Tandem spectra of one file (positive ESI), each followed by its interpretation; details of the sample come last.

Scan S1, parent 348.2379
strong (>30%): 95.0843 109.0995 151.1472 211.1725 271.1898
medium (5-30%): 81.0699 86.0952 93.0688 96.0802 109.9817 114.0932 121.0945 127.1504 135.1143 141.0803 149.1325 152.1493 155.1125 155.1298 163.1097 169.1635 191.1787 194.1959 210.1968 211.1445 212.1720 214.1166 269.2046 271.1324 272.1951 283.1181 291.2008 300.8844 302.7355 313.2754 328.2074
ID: Best ion formula, uncertain: C17H34NO6+. This scan alone may not settle the call. RT = 5.8 min

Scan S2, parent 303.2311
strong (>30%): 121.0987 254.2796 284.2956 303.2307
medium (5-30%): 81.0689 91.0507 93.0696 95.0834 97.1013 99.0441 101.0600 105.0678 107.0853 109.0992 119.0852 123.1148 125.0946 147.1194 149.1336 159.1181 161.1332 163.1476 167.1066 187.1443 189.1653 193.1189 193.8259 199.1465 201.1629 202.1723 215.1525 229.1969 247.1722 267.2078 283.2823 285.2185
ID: Composition C20H31O2+; not identified further. This scan alone may not settle the call. RT = 5.8 min

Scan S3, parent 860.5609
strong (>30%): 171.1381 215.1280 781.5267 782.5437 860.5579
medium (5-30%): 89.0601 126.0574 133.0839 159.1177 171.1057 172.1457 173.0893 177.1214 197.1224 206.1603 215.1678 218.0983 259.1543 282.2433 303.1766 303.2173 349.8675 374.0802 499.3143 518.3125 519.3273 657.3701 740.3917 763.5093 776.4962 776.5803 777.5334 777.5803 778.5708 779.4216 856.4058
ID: By mass alone: 171.1381 C10H19O2+, 89.0601 C4H9O2+. RT = 5.8 min

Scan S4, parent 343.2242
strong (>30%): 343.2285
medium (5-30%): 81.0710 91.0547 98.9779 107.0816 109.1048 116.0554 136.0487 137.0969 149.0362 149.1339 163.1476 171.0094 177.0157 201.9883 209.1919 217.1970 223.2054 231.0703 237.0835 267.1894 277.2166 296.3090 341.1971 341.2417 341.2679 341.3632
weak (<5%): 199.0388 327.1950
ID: By mass alone: 163.1476 C12H19+, 91.0547 C7H7+. RT = 5.8 min

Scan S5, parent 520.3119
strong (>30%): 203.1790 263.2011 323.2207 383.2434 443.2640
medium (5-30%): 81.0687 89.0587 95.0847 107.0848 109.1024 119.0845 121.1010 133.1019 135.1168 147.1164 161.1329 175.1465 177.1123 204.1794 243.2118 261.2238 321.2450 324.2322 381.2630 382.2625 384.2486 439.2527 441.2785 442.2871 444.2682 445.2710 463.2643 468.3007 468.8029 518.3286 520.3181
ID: Composition C25H46NO10+; not identified further. This scan alone may not settle the call. Estimated probability 0.94. RT = 5.8 min

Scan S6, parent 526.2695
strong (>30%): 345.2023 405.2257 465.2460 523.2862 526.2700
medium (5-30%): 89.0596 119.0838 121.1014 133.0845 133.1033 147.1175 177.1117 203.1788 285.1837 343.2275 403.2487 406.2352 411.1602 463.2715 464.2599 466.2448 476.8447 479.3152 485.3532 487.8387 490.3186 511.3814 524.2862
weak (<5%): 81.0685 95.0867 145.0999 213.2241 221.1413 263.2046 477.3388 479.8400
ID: By mass alone: 147.1175 C11H15+, 121.1014 C9H13+, 89.0596 C4H9O2+. RT = 5.8 min

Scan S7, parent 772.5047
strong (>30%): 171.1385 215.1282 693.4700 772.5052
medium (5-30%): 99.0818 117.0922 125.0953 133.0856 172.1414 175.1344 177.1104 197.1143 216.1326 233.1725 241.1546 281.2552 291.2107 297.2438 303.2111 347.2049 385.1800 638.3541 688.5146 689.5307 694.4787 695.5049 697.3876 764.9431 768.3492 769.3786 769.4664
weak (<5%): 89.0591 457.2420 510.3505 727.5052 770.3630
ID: Best ion formula, uncertain: C37H74NO15+. This scan alone may not settle the call. Estimated probability 0.76. RT = 5.9 min

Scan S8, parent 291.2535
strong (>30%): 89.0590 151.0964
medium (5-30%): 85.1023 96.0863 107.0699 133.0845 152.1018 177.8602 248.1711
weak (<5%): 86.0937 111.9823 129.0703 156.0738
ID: C16H35O4+; most likely C16H34O4 as [M+H]+. No structure assigned. Class: Organooxygen compounds. This scan alone may not settle the call. Estimated probability 0.87. RT = 5.9 min.
Structure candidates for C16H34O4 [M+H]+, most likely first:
  2-[2-(2-decoxyethoxy)ethoxy]ethanol, CCCCCCCCCCOCCOCCOCCO: 0.35
  2-[2-[2-(3-methylnonoxy)ethoxy]ethoxy]ethanol, CCCCCCC(C)CCOCCOCCOCCO: 0.03
  other: 0.62

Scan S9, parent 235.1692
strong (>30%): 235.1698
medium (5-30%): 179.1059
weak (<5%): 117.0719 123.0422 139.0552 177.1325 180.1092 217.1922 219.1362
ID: Precursor loses C4H8 to 179.1059. C15H23O2+; most likely C15H22O2 as [M+H]+. No structure assigned. This scan alone may not settle the call. Estimated probability 0.77. RT = 5.9 min

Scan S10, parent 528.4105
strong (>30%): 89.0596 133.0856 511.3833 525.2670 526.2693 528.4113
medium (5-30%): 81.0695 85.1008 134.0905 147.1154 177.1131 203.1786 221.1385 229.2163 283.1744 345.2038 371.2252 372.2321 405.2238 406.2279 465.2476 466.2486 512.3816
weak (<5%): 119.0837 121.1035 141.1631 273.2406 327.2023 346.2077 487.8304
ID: Precursor loses NH3 to 511.3833. Peaks explained: 511.3833 C26H55O9+, 371.2252 C16H35O9+, 283.1744 C12H27O7+, 89.0596 C4H9O2+. C26H58NO9+; most likely C26H54O9 as [M+NH4]+. No structure assigned. RT = 5.9 min

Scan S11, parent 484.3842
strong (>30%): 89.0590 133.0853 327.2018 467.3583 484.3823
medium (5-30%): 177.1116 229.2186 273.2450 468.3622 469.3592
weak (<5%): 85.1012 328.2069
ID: Precursor loses NH3 to 467.3583. Main product ions: 467.3583 C24H51O8+, 327.2018 C14H31O8+, 89.0590 C4H9O2+, 85.1012 C6H13+. Tentatively CCCCCCCCCCOCCOCCOCCOCCOCCOCCOCCO or a related isomer (C24H50O8, [M+NH4]+). Class: Organooxygen compounds. Estimated probability 0.58. RT = 5.9 min.
Structure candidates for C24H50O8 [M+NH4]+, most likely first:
  CCCCCCCCCCOCCOCCOCCOCCOCCOCCOCCO: 0.58
  CC(C)CCCCCCCOCCOCCOCCOCCOCCOCCOCCO: 0.06
  other: 0.36

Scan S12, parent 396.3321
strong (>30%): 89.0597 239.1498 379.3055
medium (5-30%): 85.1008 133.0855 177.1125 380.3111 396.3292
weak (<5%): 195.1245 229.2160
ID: Precursor loses NH3 to 379.3055. Peaks explained: 379.3055 C20H43O6+, 239.1498 C10H23O6+, 89.0597 C4H9O2+, 85.1008 C6H13+. Tentatively 2-[2-[2-[2-(2-decoxyethoxy)ethoxy]ethoxy]ethoxy]ethanol, CCCCCCCCCCOCCOCCOCCOCCOCCO or a related isomer (C20H42O6, [M+NH4]+). Class: Organooxygen compounds. Estimated probability 0.51. RT = 5.9 min.
Structure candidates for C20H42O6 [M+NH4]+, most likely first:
  2-[2-[2-[2-(2-decoxyethoxy)ethoxy]ethoxy]ethoxy]ethanol, CCCCCCCCCCOCCOCCOCCOCCOCCO: 0.35
  CC(C)CCCCCCCOCCOCCOCCOCCOCCO: 0.11
  CCCCCCC(C)CCOCCOCCOCCOCCOCCO: 0.05
  CCCCC(C)CCCCOCCOCCOCCOCCOCCO: 0.05
  CCCCCCCC(C)COCCOCCOCCOCCOCCO: 0.05
  other: 0.39

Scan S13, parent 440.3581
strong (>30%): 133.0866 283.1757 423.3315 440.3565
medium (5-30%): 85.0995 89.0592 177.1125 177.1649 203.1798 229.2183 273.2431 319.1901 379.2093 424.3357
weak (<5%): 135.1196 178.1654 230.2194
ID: Precursor loses NH3 to 423.3315. C22H50NO7+; most likely C22H46O7 as [M+NH4]+. No structure assigned. Class: Organooxygen compounds. This scan alone may not settle the call. Estimated probability 0.92. RT = 5.9 min.
Structure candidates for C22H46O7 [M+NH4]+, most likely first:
  CCCCCCCCCCOCCOCCOCCOCCOCCOCCO: 0.37
  CCCCCCCCC(C)OCCOCCOCCOCCOCCOCCO (in silico): 0.04
  CCCCCC(CCC)COCCOCCOCCOCCOCCOCCO: 0.04
  other: 0.55

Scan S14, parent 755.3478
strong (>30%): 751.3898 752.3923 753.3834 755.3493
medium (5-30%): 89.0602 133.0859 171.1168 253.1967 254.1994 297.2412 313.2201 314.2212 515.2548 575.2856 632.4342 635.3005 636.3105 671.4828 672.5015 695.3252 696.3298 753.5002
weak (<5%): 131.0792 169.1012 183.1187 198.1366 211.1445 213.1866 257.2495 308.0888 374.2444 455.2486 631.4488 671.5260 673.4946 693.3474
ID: Precursor loses C2H4O2 to 695.3252, C6H12O6 to 575.2856. By mass alone: 171.1168 C13H15+, 169.1012 C13H13+, 89.0602 C4H9O2+. RT = 5.9 min

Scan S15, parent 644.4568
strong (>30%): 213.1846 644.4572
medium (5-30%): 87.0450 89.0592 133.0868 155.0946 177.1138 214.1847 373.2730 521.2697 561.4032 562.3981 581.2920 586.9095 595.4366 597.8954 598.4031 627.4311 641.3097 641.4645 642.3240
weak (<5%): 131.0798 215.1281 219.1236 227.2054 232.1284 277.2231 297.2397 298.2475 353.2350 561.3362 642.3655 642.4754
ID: Composition C31H66NO12+; not identified further. This scan alone may not settle the call. RT = 6.0 min

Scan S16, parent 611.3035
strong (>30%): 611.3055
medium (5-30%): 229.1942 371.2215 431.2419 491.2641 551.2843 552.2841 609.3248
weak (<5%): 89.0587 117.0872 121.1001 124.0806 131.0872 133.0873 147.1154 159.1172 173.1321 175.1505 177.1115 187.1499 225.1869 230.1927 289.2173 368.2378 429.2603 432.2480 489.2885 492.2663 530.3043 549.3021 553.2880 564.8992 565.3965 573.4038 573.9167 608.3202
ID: Precursor loses C6H12O6 to 431.2419. Best ion formula, uncertain: C29H48NaO12+. This scan alone may not settle the call. RT = 6.0 min

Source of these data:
Source: Homo sapiens
Acquired on: maXis impact HD
Run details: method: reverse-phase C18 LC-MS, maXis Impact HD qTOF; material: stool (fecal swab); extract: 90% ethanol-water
Title: American Gut Phase 1 - Metabolomics
